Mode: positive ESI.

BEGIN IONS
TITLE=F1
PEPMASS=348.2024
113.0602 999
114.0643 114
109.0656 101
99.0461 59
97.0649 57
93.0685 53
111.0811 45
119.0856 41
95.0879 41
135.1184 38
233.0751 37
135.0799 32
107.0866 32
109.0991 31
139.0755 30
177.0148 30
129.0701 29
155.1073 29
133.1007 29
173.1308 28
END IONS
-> [M+NH4]+ of C16H26O7; best candidate, uncertain: Tetraethylene glycol dimethacrylate, C=C(C)C(=O)OCCOCCOCCOCCOC(=O)C(=C)C. It comes off at 316 s.
Chance of each structure for C16H26O7 [M+NH4]+: Tetraethylene glycol dimethacrylate, C=C(C)C(=O)OCCOCCOCCOCCOC(=O)C(=C)C: 0.57; something else: 0.43
Assigned peaks: 119.0856 C9H11+; 113.0602 C6H9O2+; 111.0811 C7H11O+; 109.0656 C7H9O+; 97.0649 C6H9O+

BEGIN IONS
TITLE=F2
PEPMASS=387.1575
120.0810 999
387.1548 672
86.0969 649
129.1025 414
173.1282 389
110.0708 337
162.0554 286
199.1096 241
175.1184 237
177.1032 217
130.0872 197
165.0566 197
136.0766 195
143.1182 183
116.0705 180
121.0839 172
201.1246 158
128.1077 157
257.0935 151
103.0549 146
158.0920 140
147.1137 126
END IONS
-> Low-mass fragments fit 147.1137 C6H15N2O2+, 143.1182 C7H15N2O+, 136.0766 C8H10NO+, 130.0872 C6H12NO2+, 129.1025 C6H13N2O+, 128.1077 C7H14NO+, 120.0810 C8H10N+, 116.0705 C5H10NO2+, 103.0549 C8H7+, 86.0969 C5H12N+. Often a marker: 136.0766 (tyrosine immonium), 120.0810 (phenylalanine immonium), 86.0969 (leucine or isoleucine immonium); isomers are possible. It comes off at 182 s.

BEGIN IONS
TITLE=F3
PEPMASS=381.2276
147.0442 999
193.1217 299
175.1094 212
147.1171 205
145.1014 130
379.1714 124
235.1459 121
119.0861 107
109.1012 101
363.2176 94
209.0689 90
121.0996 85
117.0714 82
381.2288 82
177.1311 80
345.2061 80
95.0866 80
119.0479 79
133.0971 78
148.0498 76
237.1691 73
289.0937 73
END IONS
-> Tentative composition C21H33O6+. It comes off at 247 s.
Assigned peaks: 381.2288 precursor; 363.2176 C21H31O5+ (loss of H2O); 345.2061 C21H29O4+ (loss of 2 H2O); 147.1171 C11H15+; 147.0442 C9H7O2+; 145.1014 C11H13+; 119.0861 C9H11+; 109.1012 C8H13+; 95.0866 C7H11+

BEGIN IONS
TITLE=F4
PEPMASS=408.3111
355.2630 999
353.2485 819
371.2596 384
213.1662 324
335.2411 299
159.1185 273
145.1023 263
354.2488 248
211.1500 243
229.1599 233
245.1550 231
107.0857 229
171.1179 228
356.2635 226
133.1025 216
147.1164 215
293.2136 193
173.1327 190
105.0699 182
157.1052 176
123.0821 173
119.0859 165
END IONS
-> Composition C24H42NO4+; not identified further. A better scan would help confirm this. It comes off at 284 s.

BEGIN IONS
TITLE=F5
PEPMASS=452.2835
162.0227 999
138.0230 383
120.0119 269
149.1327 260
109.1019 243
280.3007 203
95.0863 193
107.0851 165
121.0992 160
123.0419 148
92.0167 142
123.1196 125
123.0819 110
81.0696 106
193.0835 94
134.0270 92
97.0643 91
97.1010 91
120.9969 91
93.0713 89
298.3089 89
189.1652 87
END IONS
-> [M+H]+ of C25H41NO4S; best candidate, uncertain: CC(=O)NC(CS(=O)CC=C(C)CCC=C(C)CCC=C(C)CCC=C(C)C)C(=O)O. It comes off at 418 s.
Chance of each structure for C25H41NO4S [M+H]+: CC(=O)NC(CS(=O)CC=C(C)CCC=C(C)CCC=C(C)CCC=C(C)C)C(=O)O: 0.53; something else: 0.47
Assigned peaks: 280.3007 C19H38N+ (loss of C6H4O4S); 189.1652 C14H21+; 162.0227 C5H8NO3S+; 149.1327 C11H17+; 138.0230 C3H8NO3S+; 134.0270 C4H8NO2S+; 120.0119 C3H6NO2S+; 109.1019 C8H13+; 107.0851 C8H11+; 97.1010 C7H13+; 97.0643 C6H9O+; 95.0863 C7H11+; 92.0167 C2H6NOS+; 81.0696 C6H9+

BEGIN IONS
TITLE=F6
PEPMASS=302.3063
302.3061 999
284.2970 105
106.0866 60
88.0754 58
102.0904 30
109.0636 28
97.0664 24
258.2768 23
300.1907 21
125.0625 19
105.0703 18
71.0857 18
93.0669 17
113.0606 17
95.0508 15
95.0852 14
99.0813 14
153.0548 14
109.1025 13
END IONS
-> Composition C18H40NO2+; not identified further. It comes off at 357 s.

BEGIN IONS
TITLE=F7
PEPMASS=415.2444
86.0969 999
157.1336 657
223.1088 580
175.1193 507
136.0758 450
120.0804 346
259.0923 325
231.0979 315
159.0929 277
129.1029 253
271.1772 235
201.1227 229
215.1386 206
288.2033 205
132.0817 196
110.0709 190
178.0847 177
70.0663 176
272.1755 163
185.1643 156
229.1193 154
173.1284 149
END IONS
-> Low-mass fragments fit 157.1336 C8H17N2O+, 136.0758 C8H10NO+, 132.0817 C9H10N+, 129.1029 C6H13N2O+, 86.0969 C5H12N+. Often a marker: 136.0758 (tyrosine immonium), 86.0969 (leucine or isoleucine immonium); isomers are possible. It comes off at 191 s.

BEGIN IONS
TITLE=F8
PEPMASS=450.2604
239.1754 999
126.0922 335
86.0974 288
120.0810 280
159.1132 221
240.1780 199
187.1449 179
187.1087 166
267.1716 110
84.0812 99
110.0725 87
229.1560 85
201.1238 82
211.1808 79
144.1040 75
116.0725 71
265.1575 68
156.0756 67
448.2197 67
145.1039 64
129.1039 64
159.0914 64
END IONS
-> Likely formula C23H35N3O6 ([M+H]+, ion C23H36N3O6+). It comes off at 207 s.
Assigned peaks: 267.1716 C14H23N2O3+ (loss of C9H13NO3); 239.1754 C13H23N2O2+; 229.1560 C11H21N2O3+; 211.1808 C12H23N2O+; 201.1238 C9H17N2O3+; 187.1449 C9H19N2O2+; 187.1087 C8H15N2O3+; 159.1132 C7H15N2O2+; 159.0914 C10H11N2+; 126.0922 C7H12NO+; 120.0810 C8H10N+; 110.0725 C5H8N3+; 86.0974 C5H12N+; 84.0812 C5H10N+

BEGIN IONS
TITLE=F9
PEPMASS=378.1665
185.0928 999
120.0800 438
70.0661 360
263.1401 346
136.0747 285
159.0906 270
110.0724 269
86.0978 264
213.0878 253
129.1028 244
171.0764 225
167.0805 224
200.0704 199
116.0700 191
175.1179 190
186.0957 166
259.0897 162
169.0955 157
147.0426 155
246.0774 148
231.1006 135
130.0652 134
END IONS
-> Likely formula C18H23N3O6 ([M+H]+, ion C18H24N3O6+). It comes off at 180 s.
Chance of each structure for C18H23N3O6 [M+H]+: Pro-Asp-Phe, O=C(O)CC(NC(=O)C1CCCN1)C(=O)NC(Cc1ccccc1)C(=O)O: 0.23; Asp-Pro-Phe, NC(CC(=O)O)C(=O)N1CCCC1C(=O)NC(Cc1ccccc1)C(=O)O: 0.07; something else: 0.70
Assigned peaks: 263.1401 C14H19N2O3+ (loss of C4H5NO3); 246.0774 C13H12NO4+ (loss of C5H12N2O2); 231.1006 C12H13N3O2+•; 213.0878 C9H13N2O4+ (loss of C9H11NO2); 200.0704 C12H10NO2+ (loss of C6H14N2O4); 185.0928 C8H13N2O3+ (loss of C10H11NO3); 171.0764 C7H11N2O3+; 147.0426 C7H5N3O+•; 130.0652 C9H8N+; 129.1028 C6H13N2O+; 116.0700 C5H10NO2+; 110.0724 C5H8N3+; 70.0661 C4H8N+

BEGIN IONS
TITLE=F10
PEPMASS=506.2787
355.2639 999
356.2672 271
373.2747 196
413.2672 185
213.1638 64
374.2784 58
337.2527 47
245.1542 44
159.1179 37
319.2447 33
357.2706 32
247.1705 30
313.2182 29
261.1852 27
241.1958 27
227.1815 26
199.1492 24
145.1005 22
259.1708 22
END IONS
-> Tentative composition C24H44NO8S+. This ion alone may not settle the call. It comes off at 281 s.

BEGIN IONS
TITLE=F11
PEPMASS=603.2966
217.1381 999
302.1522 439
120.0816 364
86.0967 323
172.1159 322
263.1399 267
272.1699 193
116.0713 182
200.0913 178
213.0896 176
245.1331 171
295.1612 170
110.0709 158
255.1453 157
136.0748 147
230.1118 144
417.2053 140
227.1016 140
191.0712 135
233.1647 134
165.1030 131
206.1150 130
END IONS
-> Low-mass fragments fit 165.1030 C9H13N2O+, 120.0816 C8H10N+, 116.0713 C5H10NO2+, 86.0967 C5H12N+. Often a marker: 120.0816 (phenylalanine immonium), 86.0967 (leucine or isoleucine immonium); isomers are possible. It comes off at 226 s.

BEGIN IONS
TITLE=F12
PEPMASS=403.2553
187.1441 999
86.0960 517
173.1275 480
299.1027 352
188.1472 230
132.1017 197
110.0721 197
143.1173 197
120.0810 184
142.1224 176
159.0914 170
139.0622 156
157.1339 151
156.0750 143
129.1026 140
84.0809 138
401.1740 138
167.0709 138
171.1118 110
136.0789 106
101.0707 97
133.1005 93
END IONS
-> Likely formula C18H34N4O6 ([M+H]+, ion C18H35N4O6+). A better scan would help confirm this. It comes off at 200 s.
Assigned peaks: 187.1441 C9H19N2O2+; 167.0709 C9H11O3+; 159.0914 C10H11N2+; 157.1339 C8H17N2O+; 142.1224 C8H16NO+; 139.0622 C5H7N4O+; 132.1017 C6H14NO2+; 129.1026 C6H13N2O+; 120.0810 C8H10N+; 110.0721 C5H8N3+; 101.0707 C4H9N2O+; 86.0960 C5H12N+; 84.0809 C5H10N+

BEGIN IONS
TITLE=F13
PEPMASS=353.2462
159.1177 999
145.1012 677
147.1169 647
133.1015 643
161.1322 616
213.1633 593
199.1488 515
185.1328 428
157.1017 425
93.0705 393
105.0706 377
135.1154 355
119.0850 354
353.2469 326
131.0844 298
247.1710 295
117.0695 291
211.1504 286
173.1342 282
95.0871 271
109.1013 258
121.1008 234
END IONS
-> Low-mass fragments fit 159.1177 C12H15+, 157.1017 C12H13+, 147.1169 C11H15+, 145.1012 C11H13+, 133.1015 C10H13+, 109.1013 C8H13+, 105.0706 C8H9+, 93.0705 C7H9+. It comes off at 318 s.

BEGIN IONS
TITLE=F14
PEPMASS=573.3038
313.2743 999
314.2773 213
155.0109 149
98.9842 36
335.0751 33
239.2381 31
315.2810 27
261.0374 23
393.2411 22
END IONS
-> Likely the lipid LPI 16:0 (C25H49O12P, [M+H]+). It comes off at 381 s.
Assigned peaks: 313.2743 C19H37O3+; 155.0109 C3H8O5P+

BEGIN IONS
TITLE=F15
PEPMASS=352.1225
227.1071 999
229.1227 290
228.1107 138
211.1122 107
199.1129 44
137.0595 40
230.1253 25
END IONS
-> Ranked ion formulas (unconfirmed): C17H20ClFN3O2+ 0.21. It comes off at 242 s.

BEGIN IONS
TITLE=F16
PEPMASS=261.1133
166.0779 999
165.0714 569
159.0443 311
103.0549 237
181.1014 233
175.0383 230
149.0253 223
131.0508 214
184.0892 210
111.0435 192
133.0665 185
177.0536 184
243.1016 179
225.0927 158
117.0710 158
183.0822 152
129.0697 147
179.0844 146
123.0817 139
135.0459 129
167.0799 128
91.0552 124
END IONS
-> Mass differences fit 2 H2O to 225.0927. Low-mass fragments fit 103.0549 C8H7+. It comes off at 237 s.

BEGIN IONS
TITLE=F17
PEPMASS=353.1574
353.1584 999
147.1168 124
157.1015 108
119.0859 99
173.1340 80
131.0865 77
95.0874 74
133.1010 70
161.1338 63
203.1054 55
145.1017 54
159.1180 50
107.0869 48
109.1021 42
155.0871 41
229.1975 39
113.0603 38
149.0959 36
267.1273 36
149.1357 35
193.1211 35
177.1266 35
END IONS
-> Tentative composition C16H26NaO7+. It comes off at 315 s.
Assigned peaks: 353.1584 precursor; 203.1054 C11H16NaO2+ (loss of C5H10O5); 193.1211 C10H18NaO2+ (loss of C6H8O5); 161.1338 C12H17+ (loss of C4H9NaO7); 159.1180 C12H15+ (loss of C4H11NaO7); 157.1015 C12H13+ (loss of C4H13NaO7); 149.0959 C10H13O+; 147.1168 C11H15+; 145.1017 C11H13+; 133.1010 C10H13+; 131.0865 C10H11+; 119.0859 C9H11+; 113.0603 C6H9O2+; 109.1021 C8H13+

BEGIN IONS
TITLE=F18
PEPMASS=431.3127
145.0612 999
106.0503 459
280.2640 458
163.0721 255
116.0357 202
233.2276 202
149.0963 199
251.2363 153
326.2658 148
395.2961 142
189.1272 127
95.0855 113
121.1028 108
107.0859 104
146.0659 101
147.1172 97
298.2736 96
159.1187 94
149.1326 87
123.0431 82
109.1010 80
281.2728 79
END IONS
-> [M+H]+ of C22H42N2O6; a weak lead is N-3-hydroxy-13-methyl-hexadecanoyl glycyl-serine, CC(C)CCCCCCCCCCCC(O)CC(=O)NCC(=O)NC(CO)C(=O)O or something close to it. Likely class: Carboxylic acids and derivatives. It comes off at 396 s.
Chance of each structure for C22H42N2O6 [M+H]+: N-3-hydroxy-13-methyl-hexadecanoyl glycyl-serine, CC(C)CCCCCCCCCCCC(O)CC(=O)NCC(=O)NC(CO)C(=O)O: 0.61; CCCCCCCCCCCCCCC(O)CC(=O)NCC(=O)NC(CO)C(=O)O (in silico): 0.04; something else: 0.35
Assigned peaks: 280.2640 C18H34NO+ (loss of C4H9NO5); 233.2276 C17H29+ (loss of C5H14N2O6); 189.1272 C13H17O+; 163.0721 C5H11N2O4+; 149.1326 C11H17+; 149.0963 C10H13O+; 147.1172 C11H15+; 145.0612 C5H9N2O3+; 109.1010 C8H13+; 107.0859 C8H11+; 106.0503 C3H8NO3+; 95.0855 C7H11+

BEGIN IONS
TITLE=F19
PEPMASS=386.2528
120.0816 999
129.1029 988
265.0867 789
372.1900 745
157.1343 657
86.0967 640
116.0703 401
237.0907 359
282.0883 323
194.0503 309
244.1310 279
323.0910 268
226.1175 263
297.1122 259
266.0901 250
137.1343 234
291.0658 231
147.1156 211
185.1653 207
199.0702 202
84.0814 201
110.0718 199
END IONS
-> Low-mass fragments fit 157.1343 C8H17N2O+, 129.1029 C6H13N2O+, 120.0816 C8H10N+, 110.0718 C5H8N3+, 86.0967 C5H12N+, 84.0814 C5H10N+. Often a marker: 120.0816 (phenylalanine immonium), 110.0718 (histidine immonium), 86.0967 (leucine or isoleucine immonium); isomers are possible. It comes off at 213 s.

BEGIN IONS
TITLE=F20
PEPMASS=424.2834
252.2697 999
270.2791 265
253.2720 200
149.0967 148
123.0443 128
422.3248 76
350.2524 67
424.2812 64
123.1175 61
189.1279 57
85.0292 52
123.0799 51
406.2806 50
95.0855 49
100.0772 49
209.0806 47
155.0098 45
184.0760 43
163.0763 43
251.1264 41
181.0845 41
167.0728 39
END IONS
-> Tentative composition C20H43NO6P+. It comes off at 384 s.
Assigned peaks: 424.2812 precursor; 270.2791 C17H36NO+ (loss of C3H7O5P); 252.2697 C17H34N+ (loss of C3H9O6P); 189.1279 C13H17O+; 163.0763 C10H11O2+; 149.0967 C10H13O+; 123.1175 C9H15+; 123.0443 C7H7O2+; 95.0855 C7H11+; 85.0292 C4H5O2+

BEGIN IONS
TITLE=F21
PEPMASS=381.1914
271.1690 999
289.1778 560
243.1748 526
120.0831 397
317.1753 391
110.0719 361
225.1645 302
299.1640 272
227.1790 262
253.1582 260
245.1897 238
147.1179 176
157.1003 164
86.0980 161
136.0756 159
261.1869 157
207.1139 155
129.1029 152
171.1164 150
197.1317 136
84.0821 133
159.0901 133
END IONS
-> Mass differences fit CH2O2 + H2O to 317.1753. Low-mass fragments fit 147.1179 C11H15+, 129.1029 C6H13N2O+, 110.0719 C5H8N3+. Often a marker: 110.0719 (histidine immonium); isomers are possible. It comes off at 190 s.

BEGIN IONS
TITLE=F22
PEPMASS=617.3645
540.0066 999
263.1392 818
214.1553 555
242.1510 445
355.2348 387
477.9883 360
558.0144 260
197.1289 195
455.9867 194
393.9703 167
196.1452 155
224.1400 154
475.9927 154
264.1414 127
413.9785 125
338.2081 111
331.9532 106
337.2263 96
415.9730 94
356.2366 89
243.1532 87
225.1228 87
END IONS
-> Likely formula C31H48N6O7 ([M+H]+, ion C31H49N6O7+). It comes off at 252 s.
Assigned peaks: 355.2348 C17H31N4O4+; 338.2081 C17H28N3O4+; 263.1392 C14H19N2O3+; 242.1510 C11H20N3O3+; 224.1400 C11H18N3O2+; 214.1553 C10H20N3O2+; 197.1289 C10H17N2O2+; 196.1452 C10H18N3O+

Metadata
Source: Mus musculus
Instrument: maXis
Preparation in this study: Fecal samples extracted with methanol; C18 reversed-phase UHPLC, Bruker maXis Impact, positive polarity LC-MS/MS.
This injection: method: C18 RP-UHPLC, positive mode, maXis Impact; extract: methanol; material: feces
Project: SEED Mouse Fecal
MassIVE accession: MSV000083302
